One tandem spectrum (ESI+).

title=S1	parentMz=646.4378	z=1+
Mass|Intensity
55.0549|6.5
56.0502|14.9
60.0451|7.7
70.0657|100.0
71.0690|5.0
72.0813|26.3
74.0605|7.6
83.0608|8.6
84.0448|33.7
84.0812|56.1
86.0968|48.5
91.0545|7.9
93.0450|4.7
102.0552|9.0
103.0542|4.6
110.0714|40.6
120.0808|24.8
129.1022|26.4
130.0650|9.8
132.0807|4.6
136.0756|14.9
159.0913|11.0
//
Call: Small ions: 159.0913 C10H11N2+, 130.0650 C9H8N+, 120.0808 C8H10N+, 110.0714 C5H8N3+, 102.0552 C4H8NO2+, 91.0545 C7H7+, 86.0968 C5H12N+, 84.0812 C5H10N+, 84.0448 C4H6NO+, 83.0608 C4H7N2+, 74.0605 C3H8NO+, 72.0813 C4H10N+, 70.0657 C4H8N+, 60.0451 C2H6NO+, 56.0502 C3H6N+, 55.0549 C4H7+. Commonly read as 120.0808 (phenylalanine immonium), 110.0714 (histidine immonium), 84.0812 (lysine or pipecolate immonium), though other structures fit. tR 146 s.

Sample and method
Source: Mus musculus
Acquired on: Q Exactive Plus
Preparation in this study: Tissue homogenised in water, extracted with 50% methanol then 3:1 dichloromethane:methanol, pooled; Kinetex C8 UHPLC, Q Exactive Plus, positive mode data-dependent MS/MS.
Health: acute Chagas disease
Strain: C3H/HeJ
Treatment: infected, vehicle (water)
Time: 17 days after infection
Material: liver
Method: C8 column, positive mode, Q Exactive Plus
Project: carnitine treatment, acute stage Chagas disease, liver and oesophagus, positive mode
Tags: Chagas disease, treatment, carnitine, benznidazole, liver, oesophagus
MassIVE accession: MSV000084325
